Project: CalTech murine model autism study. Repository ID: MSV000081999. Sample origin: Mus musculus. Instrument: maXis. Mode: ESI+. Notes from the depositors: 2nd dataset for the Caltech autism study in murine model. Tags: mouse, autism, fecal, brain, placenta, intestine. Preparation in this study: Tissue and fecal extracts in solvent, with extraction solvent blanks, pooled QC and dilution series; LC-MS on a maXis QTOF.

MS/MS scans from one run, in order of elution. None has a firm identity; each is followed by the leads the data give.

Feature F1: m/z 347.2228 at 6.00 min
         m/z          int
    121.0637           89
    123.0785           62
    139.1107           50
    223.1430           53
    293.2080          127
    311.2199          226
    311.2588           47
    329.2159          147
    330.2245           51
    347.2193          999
Ion formula probably C21H31O4+.

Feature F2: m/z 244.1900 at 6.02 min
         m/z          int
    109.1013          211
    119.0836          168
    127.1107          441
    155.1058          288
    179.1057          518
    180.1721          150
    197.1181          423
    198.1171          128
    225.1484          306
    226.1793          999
Ion C13H26NO3+, likely [M+H]+ of C13H25NO3; structure open. Some main peaks are unassigned, so the spectrum may be mixed.

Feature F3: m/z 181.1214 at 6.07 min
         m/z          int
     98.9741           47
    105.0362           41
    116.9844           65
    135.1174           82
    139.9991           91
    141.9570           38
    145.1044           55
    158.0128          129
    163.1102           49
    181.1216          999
Ion formula probably C11H17O2+.

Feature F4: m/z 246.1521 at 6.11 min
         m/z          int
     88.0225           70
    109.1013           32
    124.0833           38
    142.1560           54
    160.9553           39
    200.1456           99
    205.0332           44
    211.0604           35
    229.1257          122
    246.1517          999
Ion C12H24NO2S+, likely [M+H]+ of C12H23NO2S; structure open.

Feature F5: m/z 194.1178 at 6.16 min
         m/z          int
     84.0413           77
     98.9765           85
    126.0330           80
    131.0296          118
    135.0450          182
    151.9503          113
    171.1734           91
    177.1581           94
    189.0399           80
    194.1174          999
Ion formula probably C11H16NO2+.

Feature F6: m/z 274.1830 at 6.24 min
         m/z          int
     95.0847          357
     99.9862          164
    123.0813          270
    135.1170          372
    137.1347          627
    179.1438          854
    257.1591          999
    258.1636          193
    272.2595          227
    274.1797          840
No annotation.

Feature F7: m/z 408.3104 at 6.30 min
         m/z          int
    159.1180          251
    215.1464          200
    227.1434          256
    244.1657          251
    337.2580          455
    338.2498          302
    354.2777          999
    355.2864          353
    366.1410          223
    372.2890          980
The ion is C24H42NO4+. This scan alone may not settle the call.

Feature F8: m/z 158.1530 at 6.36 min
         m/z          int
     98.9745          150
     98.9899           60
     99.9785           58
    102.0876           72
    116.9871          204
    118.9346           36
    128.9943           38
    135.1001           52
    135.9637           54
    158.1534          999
Ion formula probably C9H20NO+. This scan alone may not settle the call.

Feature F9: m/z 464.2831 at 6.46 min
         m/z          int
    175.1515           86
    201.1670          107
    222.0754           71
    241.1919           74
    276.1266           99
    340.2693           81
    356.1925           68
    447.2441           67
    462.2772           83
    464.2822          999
The ion is C26H42NO4S+. This scan alone may not settle the call.

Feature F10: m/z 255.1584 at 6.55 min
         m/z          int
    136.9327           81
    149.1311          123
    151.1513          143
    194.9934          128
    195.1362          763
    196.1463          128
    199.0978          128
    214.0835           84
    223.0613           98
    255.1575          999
Ion formula probably C14H23O4+. This scan alone may not settle the call.

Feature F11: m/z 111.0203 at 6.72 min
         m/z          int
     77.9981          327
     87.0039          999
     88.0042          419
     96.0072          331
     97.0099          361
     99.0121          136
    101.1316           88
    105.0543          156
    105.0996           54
Ion formula probably C2H8O3P+. This scan alone may not settle the call. Some main peaks are unassigned, so the spectrum may be mixed.

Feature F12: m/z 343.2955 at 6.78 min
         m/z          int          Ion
     85.0278           27
    109.1026           19
    155.9424           14
    183.1700           48
    240.2321          999 C15H30NO+ (loss of C4H9NO2)
    241.2362          179
    262.9728           13
    272.1400           18
    303.2297           14
    343.2965          149 C19H39N2O3+ (precursor)
The ion is C19H39N2O3+. This scan alone may not settle the call. (p = 0.98)

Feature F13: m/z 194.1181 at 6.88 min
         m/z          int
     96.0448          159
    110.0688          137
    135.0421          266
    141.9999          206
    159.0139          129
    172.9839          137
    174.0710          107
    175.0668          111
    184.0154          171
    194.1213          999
Unassigned.

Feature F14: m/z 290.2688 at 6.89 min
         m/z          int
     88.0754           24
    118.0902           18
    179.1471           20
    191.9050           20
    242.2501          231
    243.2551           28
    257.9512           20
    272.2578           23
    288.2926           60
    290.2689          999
Ion formula probably C16H36NO3+.

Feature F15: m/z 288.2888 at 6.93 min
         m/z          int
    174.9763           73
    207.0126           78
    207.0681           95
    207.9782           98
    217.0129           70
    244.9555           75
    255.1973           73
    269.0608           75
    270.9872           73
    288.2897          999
Ion formula probably C17H38NO2+. This scan alone may not settle the call.

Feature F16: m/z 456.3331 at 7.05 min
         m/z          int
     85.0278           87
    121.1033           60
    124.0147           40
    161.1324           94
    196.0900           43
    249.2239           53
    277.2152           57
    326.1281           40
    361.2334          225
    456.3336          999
No annotation.

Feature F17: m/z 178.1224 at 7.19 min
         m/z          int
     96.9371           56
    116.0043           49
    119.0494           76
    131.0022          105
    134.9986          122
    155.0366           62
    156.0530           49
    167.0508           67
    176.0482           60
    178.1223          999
Ion formula probably C11H16NO+.

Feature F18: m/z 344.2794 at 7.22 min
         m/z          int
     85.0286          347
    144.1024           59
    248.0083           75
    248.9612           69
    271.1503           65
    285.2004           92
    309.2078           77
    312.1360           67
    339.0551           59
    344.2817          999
No annotation.

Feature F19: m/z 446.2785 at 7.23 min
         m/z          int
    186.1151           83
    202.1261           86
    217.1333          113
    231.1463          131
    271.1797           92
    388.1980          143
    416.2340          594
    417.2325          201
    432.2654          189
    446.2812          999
Ion formula probably C28H36N3O2+. This scan alone may not settle the call.

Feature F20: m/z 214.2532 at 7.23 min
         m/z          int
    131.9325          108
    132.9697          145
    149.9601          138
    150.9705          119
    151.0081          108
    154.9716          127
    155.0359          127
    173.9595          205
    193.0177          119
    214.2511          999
Ion formula probably C14H32N+. Some main peaks are unassigned, so the spectrum may be mixed.

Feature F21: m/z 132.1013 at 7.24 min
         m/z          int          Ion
     86.0961          999 C5H12N+ (loss of CH2O2)
     87.0995           57
     92.9472           68
     97.0074           73
    100.9454           71
    105.0338           66
    111.0209           50
    120.0260           78
    121.9631           59
    132.1014          867 C6H14NO2+ (precursor)
Tentatively Leucine, CC(C)CC(N)C(=O)O or a related isomer (C6H13NO2, [M+H]+). This scan alone may not settle the call. (p = 0.67).
Chance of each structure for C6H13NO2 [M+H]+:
- Leucine, CC(C)CC(N)C(=O)O: 67%
- Isoleucine, CCC(C)C(N)C(=O)O: 4%
- something else: 29%

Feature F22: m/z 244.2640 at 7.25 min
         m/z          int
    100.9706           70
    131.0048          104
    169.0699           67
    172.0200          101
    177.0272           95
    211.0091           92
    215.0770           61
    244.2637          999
Ion formula probably C15H34NO+. This scan alone may not settle the call.

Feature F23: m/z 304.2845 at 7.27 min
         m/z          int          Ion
     88.0757           24   C4H10NO+
    118.0880           18
    122.0818           50 C4H12NO3+ (loss of C13H26)
    221.0378           13
    255.0254           13
    256.2636          309 C16H34NO+ (loss of CH4O2)
    257.2653           56
    268.2708           13
    286.2679           16
    304.2846          999 C17H38NO3+ (precursor)
Ion formula probably C17H38NO3+. This scan alone may not settle the call. (p = 0.89)

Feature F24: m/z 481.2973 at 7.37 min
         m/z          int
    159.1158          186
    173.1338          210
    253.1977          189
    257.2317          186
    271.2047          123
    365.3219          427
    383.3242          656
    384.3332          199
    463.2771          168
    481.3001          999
Ion formula probably C27H45O5S+. The call may need more than this one scan.

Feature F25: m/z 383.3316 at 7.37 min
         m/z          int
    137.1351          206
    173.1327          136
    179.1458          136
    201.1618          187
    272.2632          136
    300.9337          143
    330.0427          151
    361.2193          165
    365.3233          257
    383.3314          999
Ion formula probably C27H43O+. Some main peaks are unassigned, so the spectrum may be mixed.

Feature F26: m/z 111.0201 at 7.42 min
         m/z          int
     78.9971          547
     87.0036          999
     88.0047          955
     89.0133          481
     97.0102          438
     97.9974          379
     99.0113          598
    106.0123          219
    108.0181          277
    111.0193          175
Unknown.

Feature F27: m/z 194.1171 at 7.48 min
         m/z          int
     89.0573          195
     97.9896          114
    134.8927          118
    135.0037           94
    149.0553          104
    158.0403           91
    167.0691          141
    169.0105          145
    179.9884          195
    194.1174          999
Ion C11H16NO2+, likely [M+H]+ of C11H15NO2; structure open.

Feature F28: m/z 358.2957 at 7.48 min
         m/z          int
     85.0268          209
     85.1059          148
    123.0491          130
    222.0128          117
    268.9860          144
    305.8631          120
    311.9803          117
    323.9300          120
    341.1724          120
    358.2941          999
Ion formula probably C20H40NO4+. This scan alone may not settle the call. Some main peaks are unassigned, so the spectrum may be mixed.

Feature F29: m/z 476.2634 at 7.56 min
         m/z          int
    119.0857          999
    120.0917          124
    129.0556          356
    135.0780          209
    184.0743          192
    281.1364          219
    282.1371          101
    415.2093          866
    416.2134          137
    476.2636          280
No confident match or formula.

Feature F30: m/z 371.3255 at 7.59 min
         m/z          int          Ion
     85.0293           58    C4H5O2+
    104.0658           44
    120.0791           47
    222.8853           45
    248.7782           43
    268.2635          999 C17H34NO+ (loss of C4H9NO2)
    269.2662          265
    271.8957           50
    284.0797           47
    369.3013           72
Ion formula probably C21H43N2O3+. (p = 0.83)

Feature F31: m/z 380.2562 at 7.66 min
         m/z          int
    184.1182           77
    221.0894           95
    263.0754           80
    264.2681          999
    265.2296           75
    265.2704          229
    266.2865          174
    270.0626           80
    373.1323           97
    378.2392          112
The ion is C18H39NO5P+.

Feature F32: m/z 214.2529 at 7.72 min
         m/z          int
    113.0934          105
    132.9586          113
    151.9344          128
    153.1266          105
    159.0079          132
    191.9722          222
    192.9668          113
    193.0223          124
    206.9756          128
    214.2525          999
Ion formula probably C14H32N+. Some main peaks are unassigned, so the spectrum may be mixed.

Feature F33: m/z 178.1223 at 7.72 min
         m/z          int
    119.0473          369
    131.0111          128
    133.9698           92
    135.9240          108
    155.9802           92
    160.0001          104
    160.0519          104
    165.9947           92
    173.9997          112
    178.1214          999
Ion formula probably C11H16NO+.

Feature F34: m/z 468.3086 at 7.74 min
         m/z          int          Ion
    147.0680          103   C9H9NO+•
    184.0725          999 C5H15NO4P+
    258.1144          103
    283.9666           91
    308.0836          165
    342.9102           93
    428.2353          101
    460.8896           93
    466.7393          110
    468.3090          913 C22H47NO7P+ (precursor)
Ion formula probably C22H47NO7P+. Likely class: Glycerophospholipids. (p = 0.89)
